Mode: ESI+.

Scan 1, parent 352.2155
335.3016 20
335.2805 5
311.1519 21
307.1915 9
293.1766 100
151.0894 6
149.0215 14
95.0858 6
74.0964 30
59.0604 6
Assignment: Small ions: 95.0858 C7H11+, 74.0964 C4H12N+, 59.0604 C2H7N2+. Observed at 1.7 min.

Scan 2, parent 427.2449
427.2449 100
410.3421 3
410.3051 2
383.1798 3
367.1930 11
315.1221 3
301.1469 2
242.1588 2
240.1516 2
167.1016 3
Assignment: Composition C24H36NaO5+; not identified further. Another ion of the same compound would help confirm this. Observed at 1.8 min.

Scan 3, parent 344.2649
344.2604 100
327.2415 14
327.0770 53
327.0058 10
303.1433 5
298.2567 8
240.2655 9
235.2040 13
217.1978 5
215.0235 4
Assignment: Peaks explained: 298.2567 C18H36NS+, 235.2040 C16H27O+, 217.1978 C13H29S+. Tentative composition C19H38NO2S+. Observed at 1.9 min.

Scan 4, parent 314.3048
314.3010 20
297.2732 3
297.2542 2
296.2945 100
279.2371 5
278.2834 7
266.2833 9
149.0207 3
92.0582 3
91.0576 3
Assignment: Neutral losses: H2O to 296.2945. Candidate ion formulas, none certain: C19H40NO2+, score 0.92. If right, neutral C19H39NO2, [M+H]+. If C19H40NO2+: fragments: 296.2945 C19H38NO+, 278.2834 C19H36N+, 266.2833 C18H36N+. Observed at 1.9 min.

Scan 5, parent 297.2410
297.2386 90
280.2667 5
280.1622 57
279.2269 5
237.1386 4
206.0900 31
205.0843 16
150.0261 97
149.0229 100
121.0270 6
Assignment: Tentative composition C16H34NaO3+. Another ion of the same compound would help confirm this. Much of the strong signal is not assigned to this ion. Observed at 1.9 min.

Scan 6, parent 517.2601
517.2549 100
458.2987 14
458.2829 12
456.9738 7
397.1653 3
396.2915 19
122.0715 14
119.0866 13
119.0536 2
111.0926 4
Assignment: Unknown. Observed at 2.0 min.

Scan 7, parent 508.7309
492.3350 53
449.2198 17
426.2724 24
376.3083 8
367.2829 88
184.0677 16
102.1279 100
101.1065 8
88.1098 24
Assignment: Small ions: 102.1279 C6H16N+, 101.1065 C5H13N2+. Observed at 2.0 min.

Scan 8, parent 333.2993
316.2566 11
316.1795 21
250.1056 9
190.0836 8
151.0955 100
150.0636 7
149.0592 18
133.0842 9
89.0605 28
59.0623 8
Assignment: C19H41O4+; most likely C19H40O4 as [M+H]+. No structure assigned. Class: Organooxygen compounds. This scan alone may not settle the call. Estimated probability 0.92. Observed at 2.2 min.
Ranked candidates for C19H40O4 [M+H]+: 2-[2-(2-tridecoxyethoxy)ethoxy]ethanol, CCCCCCCCCCCCCOCCOCCOCCO (35%) | other (65%)

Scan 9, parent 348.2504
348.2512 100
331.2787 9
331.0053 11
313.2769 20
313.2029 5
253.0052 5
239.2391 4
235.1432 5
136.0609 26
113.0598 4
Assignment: Small ions: 113.0598 C6H9O2+. Observed at 2.3 min.

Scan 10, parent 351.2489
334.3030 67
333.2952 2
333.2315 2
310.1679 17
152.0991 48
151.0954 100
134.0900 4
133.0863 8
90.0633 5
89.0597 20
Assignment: Small ions: 133.0863 C6H13O3+, 89.0597 C4H9O2+. Observed at 2.3 min.

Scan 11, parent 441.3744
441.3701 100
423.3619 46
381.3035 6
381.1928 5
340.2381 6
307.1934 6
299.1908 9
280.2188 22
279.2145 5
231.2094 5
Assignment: Neutral losses: H2O to 423.3619. Peaks explained: 423.3619 C30H47O+, 231.2094 C17H27+. Tentative composition C30H49O2+. Estimated probability 0.70. Observed at 2.3 min.

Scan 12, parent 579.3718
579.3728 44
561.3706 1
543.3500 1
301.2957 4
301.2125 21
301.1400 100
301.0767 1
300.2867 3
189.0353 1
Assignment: No annotation. Observed at 2.3 min.

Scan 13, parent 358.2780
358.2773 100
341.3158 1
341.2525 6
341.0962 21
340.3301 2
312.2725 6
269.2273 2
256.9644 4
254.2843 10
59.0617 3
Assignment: Neutral losses: CH2O2 to 312.2725. Assigned ions: 341.2525 C20H37O2S+, 312.2725 C19H38NS+, 254.2843 C17H36N+. Tentative composition C20H40NO2S+. Observed at 2.3 min.

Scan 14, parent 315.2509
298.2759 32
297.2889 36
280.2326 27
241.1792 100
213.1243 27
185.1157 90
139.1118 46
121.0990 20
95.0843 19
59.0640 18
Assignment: Not annotated. Observed at 2.4 min.

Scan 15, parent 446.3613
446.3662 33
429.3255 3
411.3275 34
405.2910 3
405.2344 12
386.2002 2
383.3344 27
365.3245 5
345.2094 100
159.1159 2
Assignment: Tentative composition C28H48NO3+. This scan alone may not settle the call. Much of the strong signal is not assigned to this ion. Observed at 2.4 min.

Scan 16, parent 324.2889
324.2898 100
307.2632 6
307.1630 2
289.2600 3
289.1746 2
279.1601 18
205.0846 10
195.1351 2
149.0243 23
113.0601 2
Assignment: Small ions: 113.0601 C6H9O2+. Observed at 2.4 min.

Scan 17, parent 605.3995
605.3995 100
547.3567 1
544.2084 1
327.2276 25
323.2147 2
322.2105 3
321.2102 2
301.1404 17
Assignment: Tentative composition C30H62KO9+. Another ion of the same compound would help confirm this. Estimated probability 0.56. Observed at 2.4 min.

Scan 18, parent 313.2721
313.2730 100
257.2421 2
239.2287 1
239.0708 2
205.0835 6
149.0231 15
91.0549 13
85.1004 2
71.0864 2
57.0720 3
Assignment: Small ions: 91.0549 C7H7+, 85.1004 C6H13+, 71.0864 C5H11+. Observed at 2.6 min.

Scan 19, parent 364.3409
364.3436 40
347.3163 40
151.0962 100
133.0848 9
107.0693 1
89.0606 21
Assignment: Likely 2-[2-(2-tetradecoxyethoxy)ethoxy]ethanol, CCCCCCCCCCCCCCOCCOCCOCCO or a close isomer (C20H42O4, [M+NH4]+). Estimated probability 0.72. Observed at 2.7 min.
Ranked candidates for C20H42O4 [M+NH4]+: 2-[2-(2-tetradecoxyethoxy)ethoxy]ethanol, CCCCCCCCCCCCCCOCCOCCOCCO (72%) | other (28%)

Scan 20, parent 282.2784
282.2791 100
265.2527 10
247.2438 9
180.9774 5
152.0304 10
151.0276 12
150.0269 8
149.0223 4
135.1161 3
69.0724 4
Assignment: Not annotated. Observed at 2.7 min.

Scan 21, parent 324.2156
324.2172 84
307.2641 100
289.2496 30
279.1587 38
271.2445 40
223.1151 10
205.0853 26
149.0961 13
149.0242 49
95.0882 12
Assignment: Tentative composition C18H30NO4+. This scan alone may not settle the call. Observed at 2.8 min.

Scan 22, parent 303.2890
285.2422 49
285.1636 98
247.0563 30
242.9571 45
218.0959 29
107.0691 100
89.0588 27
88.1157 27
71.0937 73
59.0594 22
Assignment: Tentative composition C18H39O3+. Another ion of the same compound would help confirm this. Observed at 2.9 min.

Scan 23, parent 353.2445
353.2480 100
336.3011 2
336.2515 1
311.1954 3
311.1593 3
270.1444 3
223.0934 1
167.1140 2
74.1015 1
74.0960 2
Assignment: Neutral losses: C3H6 to 311.1954. Small ions: 74.0960 C4H12N+. Observed at 2.9 min.

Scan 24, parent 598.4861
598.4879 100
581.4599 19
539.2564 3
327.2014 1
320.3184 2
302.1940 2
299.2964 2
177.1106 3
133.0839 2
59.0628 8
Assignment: Neutral losses: NH3 to 581.4599. Observed at 2.9 min.

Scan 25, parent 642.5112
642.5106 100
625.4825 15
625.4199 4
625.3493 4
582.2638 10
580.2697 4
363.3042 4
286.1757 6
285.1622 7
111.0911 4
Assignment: Neutral losses: NH3 to 625.4825. Small ions: 111.0911 C6H11N2+. Observed at 2.9 min.

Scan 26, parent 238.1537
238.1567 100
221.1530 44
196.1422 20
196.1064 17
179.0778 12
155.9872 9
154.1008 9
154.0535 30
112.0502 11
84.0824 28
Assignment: Neutral losses: C2H2O to 196.1422, C3H6 to 196.1064. Small ions: 112.0502 C4H6N3O+. Observed at 2.9 min.

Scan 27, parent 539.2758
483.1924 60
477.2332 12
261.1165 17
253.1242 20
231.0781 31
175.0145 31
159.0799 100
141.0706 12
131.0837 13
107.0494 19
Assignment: Small ions: 141.0706 C11H9+, 107.0494 C7H7O+. Observed at 3.0 min.

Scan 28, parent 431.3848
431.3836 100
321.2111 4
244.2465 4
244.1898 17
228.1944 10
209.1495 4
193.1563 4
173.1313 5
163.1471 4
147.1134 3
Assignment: Small ions: 163.1471 C12H19+. Candidate ion formulas, none certain: C24H51N2O4+, score 0.16. Observed at 3.0 min.

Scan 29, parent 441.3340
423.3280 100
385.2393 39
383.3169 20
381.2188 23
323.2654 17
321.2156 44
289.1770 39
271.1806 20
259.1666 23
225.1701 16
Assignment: Unknown. Observed at 3.0 min.

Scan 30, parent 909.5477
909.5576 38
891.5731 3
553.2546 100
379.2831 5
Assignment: A weak lead: PI 38:4, C47H83O13P, [M+Na]+. Estimated probability 0.53. Observed at 3.0 min.

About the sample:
Sample origin: Homo sapiens
Study design: Lipidomics of HuH-7_Lok liver cell lines with stable overexpression or shRNA knockdown of NAFLD-associated genes such as PNPLA3, GCKR, PPP1R3B and TM6SF2. All cells were loaded with oleate-BSA before collection. The design compares modified lines with vector or non-targeting controls.
Sample: strain: HuH-7_Lok; genotype: TM6SF2 knockdown (shRNA); treatment: BSA-oleate; dose: 200 µM oleate for 24 h; medium: delipidated serum DMEM; material: HuH-7_Lok liver cell line cells
Study: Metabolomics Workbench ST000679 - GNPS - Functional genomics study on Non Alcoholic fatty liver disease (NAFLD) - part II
